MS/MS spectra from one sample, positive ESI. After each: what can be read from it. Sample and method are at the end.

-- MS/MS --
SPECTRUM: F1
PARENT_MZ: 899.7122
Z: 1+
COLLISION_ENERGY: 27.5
* 67.055=56 (C5H7+)
* 69.071=47 (C5H9+)
* 71.086=24 (C5H11+)
* 81.071=91 (C6H9+)
* 83.086=56 (C6H11+)
* 91.055=21 (C7H7+)
* 93.071=29 (C7H9+)
* 95.086=100 (C7H11+)
* 96.964=23
* 97.102=37 (C7H13+)
* 99.968=35
* 107.086=24 (C8H11+)
* 109.102=53 (C8H13+)
* 121.102=56
* 123.117=36
* 135.117=42
* 311.258=24 (C17H36NaO3+)
* 321.241=86 (C18H34NaO3+)
* 322.244=66
* 325.214=22
* 339.290=24 (C19H40NaO3+)
* 573.490=33
* 575.505=43
* 595.472=65 (C37H64NaO4+)
* 597.487=68 (C37H66NaO4+)
* 599.503=27 (C37H68NaO4+)
* 615.496=26
* 616.500=30
* 617.454=82
* 617.506=49
* 619.471=61 (C39H64NaO4+)
* 621.487=38 (C39H66NaO4+)
* 623.505=29
* 642.516=56
* 643.522=89
* 645.487=78 (C41H66NaO4+)
Result: Ion formula probably C57H96NaO6+. It comes off at 18.3 min.

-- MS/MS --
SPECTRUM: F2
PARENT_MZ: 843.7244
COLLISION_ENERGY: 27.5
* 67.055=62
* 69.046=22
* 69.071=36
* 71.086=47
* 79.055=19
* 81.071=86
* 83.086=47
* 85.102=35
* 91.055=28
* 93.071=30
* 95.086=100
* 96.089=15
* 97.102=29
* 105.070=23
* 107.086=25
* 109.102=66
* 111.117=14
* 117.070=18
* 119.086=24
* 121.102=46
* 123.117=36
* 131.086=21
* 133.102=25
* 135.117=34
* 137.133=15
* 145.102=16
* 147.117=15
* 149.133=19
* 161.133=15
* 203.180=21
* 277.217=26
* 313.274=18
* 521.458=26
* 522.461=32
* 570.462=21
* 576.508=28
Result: Ion formula probably C53H96NO6+. It comes off at 18.5 min.

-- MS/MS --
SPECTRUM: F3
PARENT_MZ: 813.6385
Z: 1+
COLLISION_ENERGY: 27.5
* 57.071=30 (C4H9+)
* 58.953=19
* 67.055=18 (C5H7+)
* 69.071=18 (C5H9+)
* 71.086=46 (C5H11+)
* 81.070=22 (C6H9+)
* 83.086=26 (C6H11+)
* 85.102=29 (C6H13+)
* 89.060=27
* 93.070=32 (C7H9+)
* 95.086=44 (C7H11+)
* 96.963=100
* 97.102=35 (C7H13+)
* 107.086=22 (C8H11+)
* 109.102=40 (C8H13+)
* 135.117=24
* 261.222=23 (C18H29O+)
* 377.455=18
* 397.046=19
* 429.194=20
* 535.471=19
* 745.633=47
Result: Ion formula probably C47H90O8P+. A better scan would help confirm this. It comes off at 18.4 min.

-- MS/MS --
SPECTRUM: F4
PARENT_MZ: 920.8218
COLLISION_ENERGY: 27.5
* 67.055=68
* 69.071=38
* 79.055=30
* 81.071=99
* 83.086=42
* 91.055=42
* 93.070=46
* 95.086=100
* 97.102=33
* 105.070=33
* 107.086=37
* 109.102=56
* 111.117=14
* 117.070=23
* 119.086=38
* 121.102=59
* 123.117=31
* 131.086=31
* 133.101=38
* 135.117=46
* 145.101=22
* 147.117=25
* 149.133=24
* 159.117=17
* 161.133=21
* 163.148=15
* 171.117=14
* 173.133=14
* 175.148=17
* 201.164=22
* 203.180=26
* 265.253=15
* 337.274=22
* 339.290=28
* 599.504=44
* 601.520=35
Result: Ion formula probably C57H108NO7+. The spectrum may be mixed. It comes off at 18.4 min.

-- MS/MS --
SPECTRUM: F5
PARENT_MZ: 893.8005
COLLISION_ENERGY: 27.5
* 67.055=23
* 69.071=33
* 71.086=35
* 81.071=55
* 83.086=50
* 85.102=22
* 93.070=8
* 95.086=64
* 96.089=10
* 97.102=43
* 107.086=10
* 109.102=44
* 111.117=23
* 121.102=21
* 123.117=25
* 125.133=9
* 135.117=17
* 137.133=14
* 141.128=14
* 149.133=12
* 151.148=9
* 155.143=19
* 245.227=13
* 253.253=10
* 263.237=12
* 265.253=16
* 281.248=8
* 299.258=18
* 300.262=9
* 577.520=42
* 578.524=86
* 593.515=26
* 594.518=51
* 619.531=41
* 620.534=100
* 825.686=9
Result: The ion is C55H106NO7+. Likely class: Glycerolipids. What was isolated is the M+1 isotope of that ion. It comes off at 18.2 min.

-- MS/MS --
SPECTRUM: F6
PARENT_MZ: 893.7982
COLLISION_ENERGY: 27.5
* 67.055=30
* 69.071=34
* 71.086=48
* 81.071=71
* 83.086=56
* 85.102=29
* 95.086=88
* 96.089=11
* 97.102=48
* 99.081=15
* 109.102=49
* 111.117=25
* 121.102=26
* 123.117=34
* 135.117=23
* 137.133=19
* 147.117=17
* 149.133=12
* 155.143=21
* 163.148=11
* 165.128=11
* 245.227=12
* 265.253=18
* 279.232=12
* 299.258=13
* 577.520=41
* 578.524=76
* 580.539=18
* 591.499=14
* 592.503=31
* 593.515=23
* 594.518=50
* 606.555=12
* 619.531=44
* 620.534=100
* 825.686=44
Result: The ion is C55H106NO7+. Likely class: Glycerolipids. What was isolated is the M+1 isotope of that ion. It comes off at 18.4 min.

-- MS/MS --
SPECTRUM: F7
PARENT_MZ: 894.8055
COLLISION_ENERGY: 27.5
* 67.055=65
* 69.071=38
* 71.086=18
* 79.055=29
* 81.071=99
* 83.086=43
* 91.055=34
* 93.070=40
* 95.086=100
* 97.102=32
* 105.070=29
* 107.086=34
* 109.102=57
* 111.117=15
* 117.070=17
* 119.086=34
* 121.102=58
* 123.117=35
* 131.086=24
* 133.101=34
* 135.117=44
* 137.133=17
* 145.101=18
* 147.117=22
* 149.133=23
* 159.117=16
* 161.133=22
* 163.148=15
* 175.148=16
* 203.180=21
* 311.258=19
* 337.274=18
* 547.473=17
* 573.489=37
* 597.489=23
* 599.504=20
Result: Tentatively CCCCCC=CCC=CCCCCCCCC(=O)OC(CO)COC(=O)CCCC(CCCCCCCCCCCCC)OC(=O)CCCCCCCCCCCCCCC or a related isomer (C55H102O7, [M+NH4]+). What was isolated is the M+2 isotope of that ion. The spectrum may be mixed. It comes off at 18.3 min.

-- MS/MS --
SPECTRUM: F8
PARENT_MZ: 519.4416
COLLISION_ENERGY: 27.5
* 55.055=14 (C4H7+)
* 57.071=48 (C4H9+)
* 67.055=61 (C5H7+)
* 69.071=38 (C5H9+)
* 71.086=33 (C5H11+)
* 79.055=11 (C6H7+)
* 81.071=84 (C6H9+)
* 83.086=51 (C6H11+)
* 85.066=5 (C5H9O+)
* 85.102=25 (C6H13+)
* 91.055=4 (C7H7+)
* 93.071=18 (C7H9+)
* 95.086=100 (C7H11+)
* 97.065=4 (C6H9O+)
* 97.102=32 (C7H13+)
* 99.081=5 (C6H11O+)
* 105.070=4
* 107.086=17 (C8H11+)
* 109.102=67 (C8H13+)
* 111.081=6 (C7H11O+)
* 111.117=9 (C8H15+)
* 119.086=4
* 121.102=37
* 123.117=28
* 133.102=6 (C10H13+)
* 135.117=28
* 137.133=10
* 147.117=5 (C11H15+)
* 149.133=12
* 161.133=4 (C12H17+)
* 163.148=7 (C12H19+)
* 183.175=11 (C12H23O+)
* 201.185=4 (C12H25O2+)
* 209.190=4 (C14H25O+)
* 263.237=7 (C18H31O+)
* 519.442=30 (C33H59O4+ precursor)
Result: Ion formula probably C33H59O4+. It comes off at 18.4 min.

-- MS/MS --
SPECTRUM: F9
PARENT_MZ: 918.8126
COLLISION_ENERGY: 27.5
* 67.055=41 (C5H7+)
* 69.071=33 (C5H9+)
* 71.086=30 (C5H11+)
* 79.055=16 (C6H7+)
* 81.071=72 (C6H9+)
* 83.086=46 (C6H11+)
* 85.102=19 (C6H13+)
* 91.055=17 (C7H7+)
* 93.070=26 (C7H9+)
* 95.086=82 (C7H11+)
* 97.102=38 (C7H13+)
* 105.070=15 (C8H9+)
* 107.086=21 (C8H11+)
* 109.102=51 (C8H13+)
* 111.117=19 (C8H15+)
* 119.086=18 (C9H11+)
* 121.102=38
* 123.117=27
* 131.086=14 (C10H11+)
* 133.101=16 (C10H13+)
* 135.117=34
* 137.133=15
* 145.101=11 (C11H13+)
* 147.117=16 (C11H15+)
* 149.133=17
* 155.143=16 (C10H19O+)
* 161.133=12 (C12H17+)
* 163.148=12 (C12H19+)
* 245.227=11 (C18H29+)
* 265.253=20 (C18H33O+)
* 299.258=12
* 573.489=21 (C37H65O4+)
* 603.536=59 (C39H71O4+)
* 605.551=13 (C39H73O4+)
* 617.515=15 (C39H69O5+)
* 619.531=100 (C39H71O5+)
Result: Ion formula probably C57H108NO7+. It comes off at 18.2 min.

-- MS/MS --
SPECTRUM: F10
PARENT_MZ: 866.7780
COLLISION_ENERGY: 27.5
* 65.946=4
* 67.055=11 (C5H7+)
* 69.071=13 (C5H9+)
* 71.086=29 (C5H11+)
* 81.071=28 (C6H9+)
* 83.086=24 (C6H11+)
* 85.102=22 (C6H13+)
* 93.071=3
* 95.086=42 (C7H11+)
* 97.102=22 (C7H13+)
* 109.102=25 (C8H13+)
* 111.117=12 (C8H15+)
* 121.102=5
* 123.117=16
* 125.133=5 (C9H17+)
* 133.102=3
* 135.117=4
* 137.133=10
* 149.133=3
* 151.148=4 (C11H19+)
* 155.143=14 (C10H19O+)
* 161.133=4
* 173.154=4 (C10H21O2+)
* 239.237=9 (C16H31O+)
* 245.227=8 (C18H29+)
* 253.253=7 (C17H33O+)
* 263.237=10
* 281.248=5 (C18H33O2+)
* 299.258=10 (C18H35O3+)
* 313.274=4
* 551.504=63 (C35H67O4+)
* 565.484=16 (C35H65O5+)
* 579.535=7
* 593.515=100 (C37H69O5+)
* 621.546=7 (C39H73O5+)
* 798.668=38
Result: Ion formula probably C53H104NO7+. It comes off at 18.5 min.

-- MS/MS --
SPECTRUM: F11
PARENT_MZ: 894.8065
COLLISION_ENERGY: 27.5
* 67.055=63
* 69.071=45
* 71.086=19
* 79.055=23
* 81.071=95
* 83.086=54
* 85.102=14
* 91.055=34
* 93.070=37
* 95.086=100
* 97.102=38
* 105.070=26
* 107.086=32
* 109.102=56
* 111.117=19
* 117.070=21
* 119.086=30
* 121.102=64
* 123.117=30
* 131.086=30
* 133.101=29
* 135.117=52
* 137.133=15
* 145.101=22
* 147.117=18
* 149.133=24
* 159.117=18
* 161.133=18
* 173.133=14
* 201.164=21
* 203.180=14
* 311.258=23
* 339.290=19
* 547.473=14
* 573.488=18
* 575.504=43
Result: Ion C55H106NO7+, likely [M+NH4]+ of C55H102O7; structure open. What was isolated is the M+2 isotope of that ion. The spectrum may be mixed. It comes off at 18.4 min.

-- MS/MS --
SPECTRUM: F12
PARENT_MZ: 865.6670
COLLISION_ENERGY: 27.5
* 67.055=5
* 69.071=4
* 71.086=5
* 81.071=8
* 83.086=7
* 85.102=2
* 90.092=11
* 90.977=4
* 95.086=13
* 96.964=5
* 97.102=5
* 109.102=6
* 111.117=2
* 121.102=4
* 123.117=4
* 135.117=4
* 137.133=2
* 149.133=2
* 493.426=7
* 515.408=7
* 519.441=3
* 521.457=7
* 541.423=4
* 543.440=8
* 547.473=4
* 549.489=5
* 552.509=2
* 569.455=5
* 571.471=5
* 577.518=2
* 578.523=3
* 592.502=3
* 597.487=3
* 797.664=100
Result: Ion formula probably C53H94KO6+. This ion alone may not settle the call. It comes off at 18.4 min.

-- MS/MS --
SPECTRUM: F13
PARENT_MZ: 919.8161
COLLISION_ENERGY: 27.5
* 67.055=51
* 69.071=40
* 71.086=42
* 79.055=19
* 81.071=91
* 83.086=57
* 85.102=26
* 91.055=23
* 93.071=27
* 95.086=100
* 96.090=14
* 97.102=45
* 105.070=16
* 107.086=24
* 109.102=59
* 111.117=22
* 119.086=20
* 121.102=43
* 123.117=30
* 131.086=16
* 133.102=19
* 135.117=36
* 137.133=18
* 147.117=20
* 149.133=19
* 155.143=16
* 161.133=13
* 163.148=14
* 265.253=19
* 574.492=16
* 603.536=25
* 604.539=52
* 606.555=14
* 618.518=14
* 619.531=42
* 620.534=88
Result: Ion formula probably C57H108NO7+. It comes off at 18.3 min.

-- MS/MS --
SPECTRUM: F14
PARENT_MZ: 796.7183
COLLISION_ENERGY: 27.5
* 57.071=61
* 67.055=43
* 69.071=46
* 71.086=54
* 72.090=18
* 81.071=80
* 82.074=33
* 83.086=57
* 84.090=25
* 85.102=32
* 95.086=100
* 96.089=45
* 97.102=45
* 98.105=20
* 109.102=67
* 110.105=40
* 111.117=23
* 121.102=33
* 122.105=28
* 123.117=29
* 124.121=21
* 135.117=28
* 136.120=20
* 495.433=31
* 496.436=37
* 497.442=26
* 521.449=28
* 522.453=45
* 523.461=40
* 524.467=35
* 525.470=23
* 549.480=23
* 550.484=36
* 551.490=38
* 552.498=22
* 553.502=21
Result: Small ions: 111.117 C8H15+, 109.102 C8H13+, 97.102 C7H13+, 95.086 C7H11+, 85.102 C6H13+, 83.086 C6H11+, 81.071 C6H9+, 71.086 C5H11+, 69.071 C5H9+, 67.055 C5H7+. No formula scored well. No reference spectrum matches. It comes off at 18.5 min.

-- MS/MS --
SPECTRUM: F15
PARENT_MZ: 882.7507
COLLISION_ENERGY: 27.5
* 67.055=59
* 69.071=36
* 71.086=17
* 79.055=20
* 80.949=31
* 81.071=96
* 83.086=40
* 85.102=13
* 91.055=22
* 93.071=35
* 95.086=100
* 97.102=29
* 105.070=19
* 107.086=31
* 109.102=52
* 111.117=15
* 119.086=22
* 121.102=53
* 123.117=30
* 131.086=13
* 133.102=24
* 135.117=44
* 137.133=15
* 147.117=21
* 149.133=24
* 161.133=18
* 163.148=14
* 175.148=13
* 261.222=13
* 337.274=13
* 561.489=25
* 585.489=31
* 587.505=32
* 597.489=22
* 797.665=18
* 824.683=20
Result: Small ions: 163.148 C12H19+, 161.133 C12H17+, 147.117 C11H15+, 133.102 C10H13+, 131.086 C10H11+, 119.086 C9H11+, 111.117 C8H15+, 109.102 C8H13+, 107.086 C8H11+, 105.070 C8H9+, 97.102 C7H13+, 95.086 C7H11+, 93.071 C7H9+, 91.055 C7H7+, 85.102 C6H13+, 83.086 C6H11+, 81.071 C6H9+, 79.055 C6H7+, 71.086 C5H11+, 69.071 C5H9+, 67.055 C5H7+. No formula scored well. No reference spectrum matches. It comes off at 18.5 min.

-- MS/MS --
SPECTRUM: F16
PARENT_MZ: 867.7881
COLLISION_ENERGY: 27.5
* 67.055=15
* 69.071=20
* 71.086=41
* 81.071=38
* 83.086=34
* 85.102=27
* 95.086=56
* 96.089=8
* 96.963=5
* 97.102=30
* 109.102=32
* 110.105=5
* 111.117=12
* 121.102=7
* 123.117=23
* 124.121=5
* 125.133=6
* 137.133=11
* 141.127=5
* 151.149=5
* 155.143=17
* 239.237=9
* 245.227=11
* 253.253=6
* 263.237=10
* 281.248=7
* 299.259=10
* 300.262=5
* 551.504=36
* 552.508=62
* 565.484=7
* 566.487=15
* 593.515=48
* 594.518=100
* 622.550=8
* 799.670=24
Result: Ion formula probably C53H104NO7+. Likely class: Glycerolipids. What was isolated is the M+1 isotope of that ion. It comes off at 18.4 min.

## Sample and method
Organism: Homo sapiens
Mass spectrometer: Thermo Q Exactive Orbitrap
This injection: clinical group: healthy; extract: hexane phase (neutral lipids); material: adipose tissue; sample source: Abdominal WAT; extraction phase: HEX; chromatography: Reversed phase; Thermo Accucore C18 (150 x 2.1mm,2.6um)
Dataset: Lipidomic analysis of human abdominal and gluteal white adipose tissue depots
